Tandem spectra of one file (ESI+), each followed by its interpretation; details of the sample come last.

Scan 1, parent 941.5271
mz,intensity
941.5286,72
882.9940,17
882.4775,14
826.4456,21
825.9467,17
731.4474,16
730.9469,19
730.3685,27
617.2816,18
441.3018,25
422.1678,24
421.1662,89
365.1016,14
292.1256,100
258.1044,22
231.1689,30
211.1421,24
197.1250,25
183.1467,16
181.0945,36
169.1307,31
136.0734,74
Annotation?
Formula: undetermined. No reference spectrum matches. Retention time: 4.5 min.

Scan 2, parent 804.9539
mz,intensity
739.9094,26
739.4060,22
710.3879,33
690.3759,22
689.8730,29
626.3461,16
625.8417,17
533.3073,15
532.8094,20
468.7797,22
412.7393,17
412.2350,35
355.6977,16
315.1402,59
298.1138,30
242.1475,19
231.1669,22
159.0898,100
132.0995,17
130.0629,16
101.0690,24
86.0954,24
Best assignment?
Fragments with one fitting formula: 101.0690 C4H9N2O+, 86.0954 C5H12N+. Formula: undetermined. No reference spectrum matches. Retention time: 4.2 min.

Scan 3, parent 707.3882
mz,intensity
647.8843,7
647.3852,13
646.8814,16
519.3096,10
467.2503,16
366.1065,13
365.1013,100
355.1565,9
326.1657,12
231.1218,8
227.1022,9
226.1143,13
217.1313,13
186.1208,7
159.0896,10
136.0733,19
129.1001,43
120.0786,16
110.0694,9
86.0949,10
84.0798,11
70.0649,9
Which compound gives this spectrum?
Fragments with one fitting formula: 86.0949 C5H12N+, 84.0798 C5H10N+, 70.0649 C4H8N+. Formula: undetermined. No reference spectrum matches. Retention time: 4.4 min.

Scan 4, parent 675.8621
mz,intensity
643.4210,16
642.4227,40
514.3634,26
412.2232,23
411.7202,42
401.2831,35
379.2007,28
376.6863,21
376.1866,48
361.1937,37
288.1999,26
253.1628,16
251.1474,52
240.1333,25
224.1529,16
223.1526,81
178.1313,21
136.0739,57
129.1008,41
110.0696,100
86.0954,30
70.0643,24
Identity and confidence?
Fragments with one fitting formula: 86.0954 C5H12N+, 70.0643 C4H8N+. Formula: undetermined. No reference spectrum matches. Retention time: 4.5 min.

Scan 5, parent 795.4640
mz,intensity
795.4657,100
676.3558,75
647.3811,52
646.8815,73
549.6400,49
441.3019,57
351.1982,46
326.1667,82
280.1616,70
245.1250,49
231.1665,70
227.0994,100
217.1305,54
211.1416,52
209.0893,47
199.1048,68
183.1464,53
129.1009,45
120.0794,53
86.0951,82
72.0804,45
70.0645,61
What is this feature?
Fragments with one fitting formula: 86.0951 C5H12N+, 72.0804 C4H10N+, 70.0645 C4H8N+. Formula: undetermined. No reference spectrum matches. Retention time: 4.5 min.

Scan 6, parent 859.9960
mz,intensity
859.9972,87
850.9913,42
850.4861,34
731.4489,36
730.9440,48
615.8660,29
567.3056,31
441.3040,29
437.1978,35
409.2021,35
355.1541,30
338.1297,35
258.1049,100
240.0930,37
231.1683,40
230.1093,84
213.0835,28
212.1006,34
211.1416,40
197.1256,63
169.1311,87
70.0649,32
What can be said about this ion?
Fragments with one fitting formula: 70.0649 C4H8N+. Formula: undetermined. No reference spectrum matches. Retention time: 4.4 min.

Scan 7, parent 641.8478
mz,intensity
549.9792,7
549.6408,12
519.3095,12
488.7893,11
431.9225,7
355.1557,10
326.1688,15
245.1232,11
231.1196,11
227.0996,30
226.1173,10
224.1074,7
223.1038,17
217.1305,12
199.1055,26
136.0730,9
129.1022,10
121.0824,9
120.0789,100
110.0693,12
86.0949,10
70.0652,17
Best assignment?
Fragments with one fitting formula: 86.0949 C5H12N+, 70.0652 C4H8N+. Formula: undetermined. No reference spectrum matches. Retention time: 4.6 min.

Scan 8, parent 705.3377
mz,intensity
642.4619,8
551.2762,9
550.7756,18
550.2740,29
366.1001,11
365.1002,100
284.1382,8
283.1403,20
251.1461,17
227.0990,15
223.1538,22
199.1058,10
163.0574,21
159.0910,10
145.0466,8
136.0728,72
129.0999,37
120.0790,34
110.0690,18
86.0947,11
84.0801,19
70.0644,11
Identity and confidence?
Fragments with one fitting formula: 86.0947 C5H12N+, 84.0801 C5H10N+, 70.0644 C4H8N+. Formula: undetermined. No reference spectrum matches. Retention time: 4.2 min.

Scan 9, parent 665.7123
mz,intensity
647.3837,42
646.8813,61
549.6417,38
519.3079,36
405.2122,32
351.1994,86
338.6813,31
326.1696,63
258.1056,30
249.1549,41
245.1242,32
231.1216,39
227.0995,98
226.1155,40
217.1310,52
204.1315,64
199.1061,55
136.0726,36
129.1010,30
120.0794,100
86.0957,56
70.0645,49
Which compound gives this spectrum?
Fragments with one fitting formula: 86.0957 C5H12N+, 70.0645 C4H8N+. Formula: undetermined. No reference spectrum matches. Retention time: 4.5 min.

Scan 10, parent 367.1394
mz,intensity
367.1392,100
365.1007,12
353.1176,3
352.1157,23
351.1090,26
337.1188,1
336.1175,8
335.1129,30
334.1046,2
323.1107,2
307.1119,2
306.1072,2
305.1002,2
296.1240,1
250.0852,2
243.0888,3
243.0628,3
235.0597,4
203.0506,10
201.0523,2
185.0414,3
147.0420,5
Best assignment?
C24H19N2O2+; most likely C24H18N2O2 as [M+H]+. No structure assigned. Retention time: 4.5 min.
Fragment ions: 147.0420 C9H7O2+; 243.0888 C17H11N2+ (loss of C7H8O2); 250.0852 C16H12NO2+ (loss of C8H7N); 307.1119 C23H15O+ (loss of CH4N2O); 335.1129 C23H15N2O+ (loss of CH4O); 351.1090 C23H15N2O2+ (loss of CH4); 367.1392 C24H19N2O2+ precursor

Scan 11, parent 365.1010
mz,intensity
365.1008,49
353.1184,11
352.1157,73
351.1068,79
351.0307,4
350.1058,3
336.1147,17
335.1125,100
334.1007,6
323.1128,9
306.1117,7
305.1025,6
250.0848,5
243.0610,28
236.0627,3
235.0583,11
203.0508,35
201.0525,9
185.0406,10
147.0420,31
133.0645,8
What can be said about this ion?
Mass differences fit C6H10O5 to 203.0508, C6H12O6 to 185.0406. Formula: undetermined. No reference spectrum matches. Retention time: 4.5 min.

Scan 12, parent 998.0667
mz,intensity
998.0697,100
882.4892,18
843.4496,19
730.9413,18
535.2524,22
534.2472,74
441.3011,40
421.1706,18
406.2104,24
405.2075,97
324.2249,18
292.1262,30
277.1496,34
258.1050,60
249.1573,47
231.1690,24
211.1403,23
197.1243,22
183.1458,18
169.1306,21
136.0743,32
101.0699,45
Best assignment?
Fragments with one fitting formula: 101.0699 C4H9N2O+. Formula: undetermined. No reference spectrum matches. Retention time: 4.6 min.

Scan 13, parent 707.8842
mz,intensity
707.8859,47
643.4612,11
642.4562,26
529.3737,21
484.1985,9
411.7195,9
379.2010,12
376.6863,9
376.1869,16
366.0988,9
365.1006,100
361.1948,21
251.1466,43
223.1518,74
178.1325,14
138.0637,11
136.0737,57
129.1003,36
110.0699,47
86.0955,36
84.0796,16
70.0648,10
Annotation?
Fragments with one fitting formula: 86.0955 C5H12N+, 84.0796 C5H10N+, 70.0648 C4H8N+. Formula: undetermined. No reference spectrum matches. Retention time: 4.3 min.

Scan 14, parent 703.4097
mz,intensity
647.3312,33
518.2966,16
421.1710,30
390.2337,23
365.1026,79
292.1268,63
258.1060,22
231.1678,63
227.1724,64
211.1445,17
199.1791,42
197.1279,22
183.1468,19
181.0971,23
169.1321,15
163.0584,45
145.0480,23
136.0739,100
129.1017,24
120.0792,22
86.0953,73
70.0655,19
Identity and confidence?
Fragments with one fitting formula: 86.0953 C5H12N+, 70.0655 C4H8N+. Formula: undetermined. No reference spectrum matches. Retention time: 4.7 min.

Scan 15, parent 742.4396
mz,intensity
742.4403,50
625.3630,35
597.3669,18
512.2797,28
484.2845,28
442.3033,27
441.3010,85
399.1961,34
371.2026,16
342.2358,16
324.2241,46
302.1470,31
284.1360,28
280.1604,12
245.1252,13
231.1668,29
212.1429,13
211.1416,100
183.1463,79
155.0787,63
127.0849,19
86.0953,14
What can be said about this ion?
[M+H]+ of C38H59N7O8; a weak lead is CCC(C)C(NC(=O)C1CCCN1C(=O)C(Cc1ccccc1)NC(=O)C1CCCN1C(=O)CN)C(=O)NC(CC(C)C)C(=O)NC(C(=O)O)C(C)C or something close to it. Retention time: 4.3 min.
Fragment ions: 86.0953 C5H12N+; 280.1604 C9H22N5O5+; 597.3669 C33H49N4O6+ (loss of C5H11N3O2); 742.4403 C38H60N7O8+ precursor
Structure candidates for C38H59N7O8 [M+H]+, most likely first: CCC(C)C(NC(=O)C(NC(=O)C1CCCN1C(=O)C(Cc1ccccc1)NC(=O)C1CCCN1C(=O)CN)C(C)CC)C(=O)NC(C(=O)O)C(C)C, p=0.30; CCC(C)C(NC(=O)C1CCCN1C(=O)C(Cc1ccccc1)NC(=O)C1CCCN1C(=O)CN)C(=O)NC(CC(C)C)C(=O)NC(C(=O)O)C(C)C, p=0.25; something else, p=0.45

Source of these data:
Source given for the study: food metagenome
Acquired on: maXis
Preparation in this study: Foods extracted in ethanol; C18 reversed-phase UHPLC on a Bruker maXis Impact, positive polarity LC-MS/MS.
Sample metadata: method: C18 RP-UHPLC, positive mode, maXis Impact; dose: 1x dilution; material: food; extract: ethanol
Project: FOOD Project - Plate 1
